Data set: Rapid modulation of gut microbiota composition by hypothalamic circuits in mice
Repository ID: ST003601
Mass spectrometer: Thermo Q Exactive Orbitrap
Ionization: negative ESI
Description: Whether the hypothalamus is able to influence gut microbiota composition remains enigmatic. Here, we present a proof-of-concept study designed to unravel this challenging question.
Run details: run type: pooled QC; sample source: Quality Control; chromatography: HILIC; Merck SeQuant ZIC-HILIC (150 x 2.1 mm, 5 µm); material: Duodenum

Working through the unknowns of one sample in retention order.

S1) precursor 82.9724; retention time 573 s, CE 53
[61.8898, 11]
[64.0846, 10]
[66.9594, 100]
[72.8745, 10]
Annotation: Likely inorganic or metal-containing ion.

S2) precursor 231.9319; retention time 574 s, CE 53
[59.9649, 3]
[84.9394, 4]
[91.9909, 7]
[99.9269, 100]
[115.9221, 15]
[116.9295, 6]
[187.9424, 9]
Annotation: Likely inorganic or metal-containing ion.

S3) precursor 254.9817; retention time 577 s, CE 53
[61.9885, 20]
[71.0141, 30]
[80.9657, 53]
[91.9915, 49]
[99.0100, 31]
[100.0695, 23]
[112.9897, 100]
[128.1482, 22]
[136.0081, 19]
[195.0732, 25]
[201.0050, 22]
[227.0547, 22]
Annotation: Best ion formula, uncertain: C6H7O9S-. A better scan would help confirm this. Some main peaks are unassigned, so the spectrum may be mixed.

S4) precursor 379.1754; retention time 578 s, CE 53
[63.9466, 21]
[73.0413, 20] "C2H5N2O-"
[82.8992, 19]
[88.0412, 94] "C3H6NO2-"
[91.9887, 32]
[91.9944, 43]
[101.0733, 25]
[115.0890, 51]
[136.0746, 23]
[200.1422, 35]
[343.1989, 100] "C15H27N4O5- (loss of HCl)"
Annotation: Ion C15H28ClN4O5-, likely [M+Cl]- of C15H28N4O5; structure open. Another ion of the same compound would help confirm this.

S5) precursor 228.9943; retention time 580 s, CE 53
[68.9958, 100] "CF3-"
[112.9870, 28]
[182.9898, 8] "C3HF6O2- (loss of CH2O2)"
Annotation: Best ion formula, uncertain: C4H3F6O4-.

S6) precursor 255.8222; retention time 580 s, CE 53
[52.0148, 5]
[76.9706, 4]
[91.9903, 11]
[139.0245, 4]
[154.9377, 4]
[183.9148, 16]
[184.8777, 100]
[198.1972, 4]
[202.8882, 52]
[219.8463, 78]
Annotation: Likely inorganic or metal-containing ion.

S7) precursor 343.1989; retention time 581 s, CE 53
[74.0251, 25] "C2H4NO2-"
[87.0572, 53] "C3H7N2O-"
[88.0411, 19] "C3H6NO2-"
[91.9887, 20]
[91.9935, 20]
[101.0728, 19] "C4H9N2O-"
[115.0739, 16]
[115.0894, 15]
[129.1051, 29]
[186.1253, 33] "C8H16N3O2-"
[189.2009, 19]
[191.8073, 15]
[343.1989, 100] "C15H27N4O5- precursor"
Annotation: Ion C15H27N4O5-, likely [M-H]- of C15H28N4O5; structure open.
Chance of each structure for C15H28N4O5 [M-H]-: 0.17 CC(C)CC(N)C(=O)NC(C)C(=O)NC(C)C(=O)NC(C)C(=O)O; 0.83 something else

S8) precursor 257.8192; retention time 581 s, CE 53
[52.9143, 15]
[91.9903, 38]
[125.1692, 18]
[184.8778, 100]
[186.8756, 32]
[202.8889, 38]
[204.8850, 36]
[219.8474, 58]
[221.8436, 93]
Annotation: Likely inorganic or metal-containing ion.

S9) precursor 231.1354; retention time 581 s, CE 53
[68.9958, 72]
[74.0250, 70] "C2H4NO2-"
[91.9920, 100]
[115.0883, 43] "C5H11N2O-"
[143.1199, 58] "C7H15N2O- (loss of C3H4O3)"
[164.2146, 49]
[171.1136, 48] "C8H15N2O2- (loss of C2H4O2)"
[187.1100, 55] "C8H15N2O3- (loss of C2H4O)"
Annotation: Ion formula C10H19N2O4-; adduct and structure open.

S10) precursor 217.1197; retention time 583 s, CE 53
[54.9329, 6]
[66.0510, 6]
[73.0409, 19] "C2H5N2O-"
[91.9899, 9]
[125.9541, 5]
[130.0886, 100]
[143.1201, 34] "C7H15N2O- (loss of C2H2O3)"
[187.1095, 61] "C8H15N2O3- (loss of CH2O)"
[217.1203, 53] "C9H17N2O4- precursor"
Annotation: Ion C9H17N2O4-, likely [M-H]- of C9H18N2O4; structure open. A better scan would help confirm this. The spectrum may be mixed.
Chance of each structure for C9H18N2O4 [M-H]-: 0.19 Serylleucine, CC(C)CC(NC(=O)C(N)CO)C(=O)O; 0.04 Ser-Ile, CCC(C)C(NC(=O)C(N)CO)C(=O)O; 0.77 something else

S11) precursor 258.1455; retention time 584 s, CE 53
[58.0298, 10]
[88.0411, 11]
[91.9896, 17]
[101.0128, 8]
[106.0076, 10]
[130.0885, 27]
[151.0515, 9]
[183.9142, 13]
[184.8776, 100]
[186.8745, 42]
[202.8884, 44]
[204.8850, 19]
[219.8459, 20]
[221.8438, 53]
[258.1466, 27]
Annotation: Likely inorganic or metal-containing ion. The spectrum may be mixed.

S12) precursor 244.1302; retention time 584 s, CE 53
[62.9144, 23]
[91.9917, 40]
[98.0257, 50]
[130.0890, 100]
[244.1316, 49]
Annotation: Ion formula C10H18N3O4-; adduct and structure open. A better scan would help confirm this.

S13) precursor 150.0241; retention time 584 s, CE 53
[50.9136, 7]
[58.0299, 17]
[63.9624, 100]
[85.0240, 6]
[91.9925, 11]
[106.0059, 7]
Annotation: Likely inorganic or metal-containing ion. The spectrum may be mixed.

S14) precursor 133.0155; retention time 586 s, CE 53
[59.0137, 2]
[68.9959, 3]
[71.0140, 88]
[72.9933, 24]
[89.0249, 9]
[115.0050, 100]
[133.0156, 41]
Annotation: Best ion formula, uncertain: C5HN4O-. A better scan would help confirm this.

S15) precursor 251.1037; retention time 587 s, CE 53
[73.0409, 100] "C2H5N2O-"
[118.9687, 12]
[124.9236, 10]
[128.9239, 10]
[147.0470, 14]
[164.0724, 19] "C9H10NO2- (loss of C3H5NO2)"
[221.0949, 25]
[251.1039, 36] "C12H15N2O4- precursor"
Annotation: Best ion formula, uncertain: C12H15N2O4-. A better scan would help confirm this.
Chance of each structure for C12H16N2O4 [M-H]-: 0.27 Ser-phe, NC(CO)C(=O)NC(Cc1ccccc1)C(=O)O; 0.73 something else
